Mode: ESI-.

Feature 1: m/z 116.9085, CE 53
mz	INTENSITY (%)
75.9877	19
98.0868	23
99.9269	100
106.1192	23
Likely inorganic or metal-containing ion. The spectrum may be mixed. Elutes at 1669 s.

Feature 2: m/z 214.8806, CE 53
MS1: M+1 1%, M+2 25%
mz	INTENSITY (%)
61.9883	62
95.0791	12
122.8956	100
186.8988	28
Likely inorganic or metal-containing ion. Elutes at 1679 s.

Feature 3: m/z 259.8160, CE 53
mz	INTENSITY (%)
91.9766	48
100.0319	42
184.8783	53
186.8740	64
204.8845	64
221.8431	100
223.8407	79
Likely inorganic or metal-containing ion. Elutes at 1706 s.

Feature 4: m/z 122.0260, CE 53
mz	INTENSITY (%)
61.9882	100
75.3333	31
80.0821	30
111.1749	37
Likely inorganic or metal-containing ion. This scan alone may not settle the call. The spectrum may be mixed. Elutes at 1666 s.

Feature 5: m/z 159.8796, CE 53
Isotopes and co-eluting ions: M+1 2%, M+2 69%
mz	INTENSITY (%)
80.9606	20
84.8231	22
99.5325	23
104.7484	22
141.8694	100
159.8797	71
Likely inorganic or metal-containing ion. This scan alone may not settle the call. Elutes at 1675 s.

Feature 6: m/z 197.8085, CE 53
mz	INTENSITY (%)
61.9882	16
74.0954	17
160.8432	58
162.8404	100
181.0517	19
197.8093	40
Likely inorganic or metal-containing ion. Elutes at 1675 s.

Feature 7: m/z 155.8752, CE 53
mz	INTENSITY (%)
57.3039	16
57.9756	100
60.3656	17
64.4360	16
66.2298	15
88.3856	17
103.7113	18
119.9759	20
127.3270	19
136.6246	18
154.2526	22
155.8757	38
Likely inorganic or metal-containing ion. This scan alone may not settle the call. Elutes at 1665 s.

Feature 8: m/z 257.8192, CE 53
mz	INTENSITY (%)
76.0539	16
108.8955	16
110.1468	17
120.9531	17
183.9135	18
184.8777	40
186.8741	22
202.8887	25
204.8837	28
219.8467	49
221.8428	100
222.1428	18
Likely inorganic or metal-containing ion. Elutes at 1665 s.

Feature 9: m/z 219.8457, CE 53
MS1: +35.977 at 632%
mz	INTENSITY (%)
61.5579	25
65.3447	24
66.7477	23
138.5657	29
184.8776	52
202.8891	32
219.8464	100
Likely inorganic or metal-containing ion. Elutes at 1683 s.

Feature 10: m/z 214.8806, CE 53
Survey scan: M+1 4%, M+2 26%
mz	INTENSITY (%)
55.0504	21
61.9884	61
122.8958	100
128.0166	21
Likely inorganic or metal-containing ion. This scan alone may not settle the call. Elutes at 1703 s.

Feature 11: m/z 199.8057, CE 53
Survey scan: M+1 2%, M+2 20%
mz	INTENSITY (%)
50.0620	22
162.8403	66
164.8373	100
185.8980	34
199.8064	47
Likely inorganic or metal-containing ion. This scan alone may not settle the call. Elutes at 1669 s.

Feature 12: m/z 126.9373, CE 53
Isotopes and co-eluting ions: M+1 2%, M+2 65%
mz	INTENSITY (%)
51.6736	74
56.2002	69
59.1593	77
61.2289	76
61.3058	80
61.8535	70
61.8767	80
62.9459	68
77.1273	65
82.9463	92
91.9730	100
Likely inorganic or metal-containing ion. This scan alone may not settle the call. Elutes at 1702 s.

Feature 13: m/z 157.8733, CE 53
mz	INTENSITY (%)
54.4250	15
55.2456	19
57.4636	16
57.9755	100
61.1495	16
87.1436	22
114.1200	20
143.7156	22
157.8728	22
Likely inorganic or metal-containing ion. Elutes at 1683 s.

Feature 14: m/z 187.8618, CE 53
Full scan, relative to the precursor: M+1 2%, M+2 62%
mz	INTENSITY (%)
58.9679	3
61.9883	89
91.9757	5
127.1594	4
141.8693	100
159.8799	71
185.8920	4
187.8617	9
Likely inorganic or metal-containing ion. Elutes at 1668 s.

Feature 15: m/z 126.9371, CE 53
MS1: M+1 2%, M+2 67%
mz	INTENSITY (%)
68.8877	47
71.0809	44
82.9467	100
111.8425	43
Likely inorganic or metal-containing ion. Elutes at 1679 s.

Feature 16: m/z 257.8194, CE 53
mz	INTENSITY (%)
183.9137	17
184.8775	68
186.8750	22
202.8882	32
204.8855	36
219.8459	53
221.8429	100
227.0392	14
Likely inorganic or metal-containing ion. Elutes at 1689 s.

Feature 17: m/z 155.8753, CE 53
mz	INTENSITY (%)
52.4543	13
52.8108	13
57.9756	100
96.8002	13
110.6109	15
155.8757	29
Likely inorganic or metal-containing ion. This scan alone may not settle the call. Elutes at 1689 s.

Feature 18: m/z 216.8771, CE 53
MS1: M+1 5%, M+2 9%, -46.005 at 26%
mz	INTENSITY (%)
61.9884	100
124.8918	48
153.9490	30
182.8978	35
Likely inorganic or metal-containing ion. Elutes at 1672 s.

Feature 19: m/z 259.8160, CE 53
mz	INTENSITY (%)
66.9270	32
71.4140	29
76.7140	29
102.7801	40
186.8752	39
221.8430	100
Likely inorganic or metal-containing ion. This scan alone may not settle the call. Elutes at 1682 s.

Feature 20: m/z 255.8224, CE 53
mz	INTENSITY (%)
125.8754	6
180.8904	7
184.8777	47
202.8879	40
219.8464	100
Likely inorganic or metal-containing ion. Elutes at 1705 s.

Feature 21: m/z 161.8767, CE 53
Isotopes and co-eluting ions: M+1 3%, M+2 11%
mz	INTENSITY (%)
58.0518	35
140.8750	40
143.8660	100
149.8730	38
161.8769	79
Likely inorganic or metal-containing ion. Elutes at 1675 s.

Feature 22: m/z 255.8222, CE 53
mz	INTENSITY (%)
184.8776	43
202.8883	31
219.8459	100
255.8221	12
Likely inorganic or metal-containing ion. Elutes at 1682 s.

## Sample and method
Sample origin: Rattus norvegicus
Mass spectrometer: Thermo Q Exactive Orbitrap
Preparation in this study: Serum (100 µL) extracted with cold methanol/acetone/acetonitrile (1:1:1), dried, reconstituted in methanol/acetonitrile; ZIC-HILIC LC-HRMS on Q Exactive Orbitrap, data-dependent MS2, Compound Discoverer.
Treatment: vehicle (saline)
Time: 3 weeks treatment
Material: serum
Health: control (group housed)
Sample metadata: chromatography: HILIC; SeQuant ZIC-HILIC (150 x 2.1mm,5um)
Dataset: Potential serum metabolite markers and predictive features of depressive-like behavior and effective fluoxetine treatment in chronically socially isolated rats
